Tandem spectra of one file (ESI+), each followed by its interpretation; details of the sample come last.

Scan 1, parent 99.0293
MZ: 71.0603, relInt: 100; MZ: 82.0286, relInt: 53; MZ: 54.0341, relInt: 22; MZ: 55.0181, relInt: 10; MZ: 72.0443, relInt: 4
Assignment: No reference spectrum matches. No formula scored well. tR 159 s.

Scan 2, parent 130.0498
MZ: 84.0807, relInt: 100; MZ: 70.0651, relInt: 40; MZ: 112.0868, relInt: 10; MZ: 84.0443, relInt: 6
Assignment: Tentative composition C5H8NO3+. Some main peaks are unassigned, so the spectrum may be mixed. tR 161 s.

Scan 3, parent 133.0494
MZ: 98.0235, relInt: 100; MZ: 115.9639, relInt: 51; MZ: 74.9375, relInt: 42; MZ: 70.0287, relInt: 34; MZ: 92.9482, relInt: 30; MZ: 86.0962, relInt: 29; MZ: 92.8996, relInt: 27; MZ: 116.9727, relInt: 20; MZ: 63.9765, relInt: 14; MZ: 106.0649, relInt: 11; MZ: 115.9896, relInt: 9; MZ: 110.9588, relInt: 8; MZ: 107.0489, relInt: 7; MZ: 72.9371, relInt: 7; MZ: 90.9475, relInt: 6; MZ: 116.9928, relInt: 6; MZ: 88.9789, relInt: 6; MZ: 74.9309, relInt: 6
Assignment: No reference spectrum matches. No formula scored well. Fragments with one fitting formula: 70.0287 C3H4NO+. tR 169 s.

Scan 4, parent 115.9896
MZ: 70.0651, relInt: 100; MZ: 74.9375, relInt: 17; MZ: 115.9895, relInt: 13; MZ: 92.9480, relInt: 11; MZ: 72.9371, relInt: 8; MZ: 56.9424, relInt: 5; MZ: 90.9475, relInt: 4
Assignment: Composition C4H3ClNO+; not identified further. This ion alone may not settle the call. Some main peaks are unassigned, so the spectrum may be mixed. tR 170 s.

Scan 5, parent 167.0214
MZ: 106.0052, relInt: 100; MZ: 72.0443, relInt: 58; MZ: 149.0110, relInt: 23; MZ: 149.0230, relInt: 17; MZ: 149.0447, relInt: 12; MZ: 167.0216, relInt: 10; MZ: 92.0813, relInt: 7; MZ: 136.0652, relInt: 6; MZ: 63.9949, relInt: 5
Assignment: Tentative composition C4H8ClN2O3+. tR 226 s.
Assigned peaks: 63.9949 = CH3ClN+ loss of C3H5NO3 | 72.0443 = C3H6NO+ loss of CH2ClNO2 | 106.0052 = C3H5ClNO+ loss of CH3NO2 | 149.0110 = C4H6ClN2O2+ loss of H2O | 167.0216 = precursor
Structure candidates for C4H7ClN2O3 [M+H]+, most likely first: O=C(O)CCNC(=O)NCl (in silico) (0.12) | something else (0.88)

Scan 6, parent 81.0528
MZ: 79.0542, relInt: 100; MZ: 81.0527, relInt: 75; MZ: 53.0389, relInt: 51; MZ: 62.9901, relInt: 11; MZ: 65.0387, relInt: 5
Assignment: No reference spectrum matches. No formula scored well. tR 254 s.

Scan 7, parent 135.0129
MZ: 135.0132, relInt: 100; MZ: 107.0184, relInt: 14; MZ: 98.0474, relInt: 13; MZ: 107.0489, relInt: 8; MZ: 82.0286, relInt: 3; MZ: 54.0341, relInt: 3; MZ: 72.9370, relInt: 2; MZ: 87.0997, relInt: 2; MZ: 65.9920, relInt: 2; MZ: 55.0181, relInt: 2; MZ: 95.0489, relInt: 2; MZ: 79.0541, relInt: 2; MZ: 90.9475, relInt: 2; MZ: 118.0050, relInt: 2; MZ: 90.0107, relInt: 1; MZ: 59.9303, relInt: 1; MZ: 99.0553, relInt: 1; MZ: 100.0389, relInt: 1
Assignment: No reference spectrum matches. No formula scored well. Losses from the precursor: CO to 107.0184. Fragments with one fitting formula: 55.0181 C3H3O+. tR 268 s.

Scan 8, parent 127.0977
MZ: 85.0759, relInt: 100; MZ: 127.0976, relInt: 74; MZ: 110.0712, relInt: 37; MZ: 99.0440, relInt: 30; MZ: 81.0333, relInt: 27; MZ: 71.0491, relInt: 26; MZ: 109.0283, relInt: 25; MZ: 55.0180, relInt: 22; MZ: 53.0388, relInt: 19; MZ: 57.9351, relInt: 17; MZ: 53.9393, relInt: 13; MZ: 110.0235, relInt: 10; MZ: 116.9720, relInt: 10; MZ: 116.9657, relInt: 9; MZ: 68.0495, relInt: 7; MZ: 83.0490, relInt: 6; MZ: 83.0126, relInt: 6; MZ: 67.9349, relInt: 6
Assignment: C5H11N4+; most likely C5H10N4 as [M+H]+. No structure assigned. tR 273 s.

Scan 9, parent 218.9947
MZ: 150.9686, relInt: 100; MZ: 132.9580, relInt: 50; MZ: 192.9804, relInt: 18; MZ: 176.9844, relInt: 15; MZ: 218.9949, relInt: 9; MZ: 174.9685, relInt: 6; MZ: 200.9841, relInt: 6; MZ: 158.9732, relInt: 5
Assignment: Reads as inorganic or metal-containing ion. tR 273 s.

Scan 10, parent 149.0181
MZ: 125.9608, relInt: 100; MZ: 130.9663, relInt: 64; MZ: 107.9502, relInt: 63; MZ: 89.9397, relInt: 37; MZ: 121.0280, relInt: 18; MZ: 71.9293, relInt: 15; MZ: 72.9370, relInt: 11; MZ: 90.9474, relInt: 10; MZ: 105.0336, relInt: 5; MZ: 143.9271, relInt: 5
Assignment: Reads as inorganic or metal-containing ion. tR 335 s.

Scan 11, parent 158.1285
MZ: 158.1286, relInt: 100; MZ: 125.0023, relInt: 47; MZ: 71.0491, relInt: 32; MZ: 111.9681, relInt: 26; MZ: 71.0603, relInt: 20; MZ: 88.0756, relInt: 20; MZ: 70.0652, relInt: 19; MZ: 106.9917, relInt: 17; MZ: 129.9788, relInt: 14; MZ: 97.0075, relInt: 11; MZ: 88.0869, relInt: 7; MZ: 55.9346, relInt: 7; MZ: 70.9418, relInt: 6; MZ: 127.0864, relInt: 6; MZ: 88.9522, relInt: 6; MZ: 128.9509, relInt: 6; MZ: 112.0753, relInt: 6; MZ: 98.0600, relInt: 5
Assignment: Composition C7H16N3O+; not identified further. Possibly formed in the source. tR 387 s.

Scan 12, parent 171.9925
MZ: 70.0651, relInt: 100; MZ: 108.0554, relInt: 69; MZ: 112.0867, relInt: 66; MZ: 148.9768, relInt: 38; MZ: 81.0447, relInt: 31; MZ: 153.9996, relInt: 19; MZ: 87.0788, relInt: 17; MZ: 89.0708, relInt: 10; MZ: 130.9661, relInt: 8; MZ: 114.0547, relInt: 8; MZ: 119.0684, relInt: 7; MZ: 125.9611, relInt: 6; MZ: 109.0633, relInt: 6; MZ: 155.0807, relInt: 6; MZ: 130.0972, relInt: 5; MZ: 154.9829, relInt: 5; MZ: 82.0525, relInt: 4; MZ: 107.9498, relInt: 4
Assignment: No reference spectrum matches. No formula scored well. tR 389 s.

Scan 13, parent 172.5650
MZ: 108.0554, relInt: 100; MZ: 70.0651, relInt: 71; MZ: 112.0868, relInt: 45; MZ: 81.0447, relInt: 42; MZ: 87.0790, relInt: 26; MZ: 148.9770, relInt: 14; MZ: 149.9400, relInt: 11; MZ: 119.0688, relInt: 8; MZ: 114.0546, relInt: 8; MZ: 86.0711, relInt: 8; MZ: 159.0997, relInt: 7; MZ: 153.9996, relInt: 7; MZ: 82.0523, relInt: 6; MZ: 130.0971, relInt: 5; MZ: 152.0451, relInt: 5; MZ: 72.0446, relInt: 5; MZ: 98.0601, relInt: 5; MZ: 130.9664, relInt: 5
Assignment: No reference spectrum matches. No formula scored well. tR 389 s.

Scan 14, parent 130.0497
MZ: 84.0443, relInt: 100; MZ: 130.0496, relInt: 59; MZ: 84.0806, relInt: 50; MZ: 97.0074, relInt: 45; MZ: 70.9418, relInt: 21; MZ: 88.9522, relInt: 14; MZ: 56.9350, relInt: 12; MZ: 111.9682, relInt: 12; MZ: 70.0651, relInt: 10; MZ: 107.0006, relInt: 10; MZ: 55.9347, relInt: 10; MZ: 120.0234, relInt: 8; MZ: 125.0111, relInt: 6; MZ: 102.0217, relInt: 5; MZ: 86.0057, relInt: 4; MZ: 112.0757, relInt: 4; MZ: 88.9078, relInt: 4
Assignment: Composition C5H8NO3+; not identified further. tR 389 s.

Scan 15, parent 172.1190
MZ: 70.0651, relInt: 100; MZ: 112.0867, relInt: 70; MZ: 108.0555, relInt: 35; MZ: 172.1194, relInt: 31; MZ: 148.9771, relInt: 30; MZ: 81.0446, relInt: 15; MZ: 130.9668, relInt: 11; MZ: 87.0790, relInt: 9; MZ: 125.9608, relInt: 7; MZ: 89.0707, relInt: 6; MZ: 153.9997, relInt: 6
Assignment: C6H14N5O+; most likely C6H13N5O as [M+H]+. No structure assigned. tR 390 s.
Assigned peaks: 70.0651 = C4H8N+ loss of C2H6N4O | 81.0446 = C4H5N2+ loss of C2H9N3O | 89.0707 = C3H9N2O+ loss of C3H5N3 | 108.0555 = C5H6N3+ loss of CH8N2O | 112.0867 = C5H10N3+ loss of CH4N2O | 172.1194 = precursor

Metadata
Organism: Homo sapiens
Material: serum (reference material SRM 971)
Method: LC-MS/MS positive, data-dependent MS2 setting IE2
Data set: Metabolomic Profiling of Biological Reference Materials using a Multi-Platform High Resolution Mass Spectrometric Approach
